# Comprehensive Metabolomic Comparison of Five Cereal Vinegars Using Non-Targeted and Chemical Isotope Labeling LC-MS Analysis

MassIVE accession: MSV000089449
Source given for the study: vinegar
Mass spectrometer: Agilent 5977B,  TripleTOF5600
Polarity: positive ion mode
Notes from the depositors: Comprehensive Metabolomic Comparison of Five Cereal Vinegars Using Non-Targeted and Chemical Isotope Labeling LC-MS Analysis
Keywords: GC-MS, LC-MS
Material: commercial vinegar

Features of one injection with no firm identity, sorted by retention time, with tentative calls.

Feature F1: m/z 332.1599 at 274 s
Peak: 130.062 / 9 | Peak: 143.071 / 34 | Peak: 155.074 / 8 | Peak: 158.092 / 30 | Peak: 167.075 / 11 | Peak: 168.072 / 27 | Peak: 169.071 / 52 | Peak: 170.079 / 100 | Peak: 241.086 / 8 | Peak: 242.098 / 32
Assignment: Small ions: 158.092 C6H12N3O2+, 143.071 C7H11O3+.

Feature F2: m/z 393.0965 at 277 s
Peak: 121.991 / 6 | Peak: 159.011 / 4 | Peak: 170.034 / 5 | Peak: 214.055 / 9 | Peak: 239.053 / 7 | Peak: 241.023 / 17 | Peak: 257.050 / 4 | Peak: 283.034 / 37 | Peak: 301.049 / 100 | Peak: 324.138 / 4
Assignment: Unassigned.

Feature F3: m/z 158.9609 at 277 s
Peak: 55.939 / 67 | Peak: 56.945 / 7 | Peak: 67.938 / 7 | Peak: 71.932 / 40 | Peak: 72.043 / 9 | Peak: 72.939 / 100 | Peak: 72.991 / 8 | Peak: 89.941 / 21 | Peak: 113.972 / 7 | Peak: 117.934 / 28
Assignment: Reads as inorganic or metal-containing ion. Confidence 0.80.

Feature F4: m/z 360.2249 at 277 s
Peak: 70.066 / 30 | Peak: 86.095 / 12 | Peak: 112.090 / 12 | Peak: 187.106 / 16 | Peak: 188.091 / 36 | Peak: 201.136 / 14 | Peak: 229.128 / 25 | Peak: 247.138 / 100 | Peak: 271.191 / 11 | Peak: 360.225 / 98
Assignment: Small ions: 70.066 C4H8N+.

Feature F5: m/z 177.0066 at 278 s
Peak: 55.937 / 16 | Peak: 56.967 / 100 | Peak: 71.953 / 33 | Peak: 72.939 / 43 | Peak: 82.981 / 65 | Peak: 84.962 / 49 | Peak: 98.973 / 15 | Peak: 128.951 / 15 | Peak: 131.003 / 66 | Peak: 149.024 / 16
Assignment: Reads as inorganic or metal-containing ion. Confidence 0.80.

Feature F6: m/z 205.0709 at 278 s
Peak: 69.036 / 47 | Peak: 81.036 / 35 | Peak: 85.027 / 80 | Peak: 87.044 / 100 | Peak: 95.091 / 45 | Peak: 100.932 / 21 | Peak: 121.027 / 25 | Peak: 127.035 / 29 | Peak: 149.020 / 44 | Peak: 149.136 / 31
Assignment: Best ion formula, uncertain: C8H13O6+. This spectrum alone may not be enough to confirm it. Some main peaks are unassigned, so the spectrum may be mixed.

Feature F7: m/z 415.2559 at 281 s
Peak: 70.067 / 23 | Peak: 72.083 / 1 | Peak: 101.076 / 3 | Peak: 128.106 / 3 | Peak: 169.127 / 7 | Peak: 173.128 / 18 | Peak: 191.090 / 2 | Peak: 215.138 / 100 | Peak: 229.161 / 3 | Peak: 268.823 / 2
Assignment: Best ion formula, uncertain: C19H35N4O6+. This scan alone may not settle the call.

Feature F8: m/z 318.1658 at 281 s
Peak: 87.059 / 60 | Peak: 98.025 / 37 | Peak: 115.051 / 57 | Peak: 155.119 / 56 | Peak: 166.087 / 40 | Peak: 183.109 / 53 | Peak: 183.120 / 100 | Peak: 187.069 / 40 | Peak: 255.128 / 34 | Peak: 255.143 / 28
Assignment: Best ion formula, uncertain: C13H24N3O6+. This spectrum alone may not be enough to confirm it.
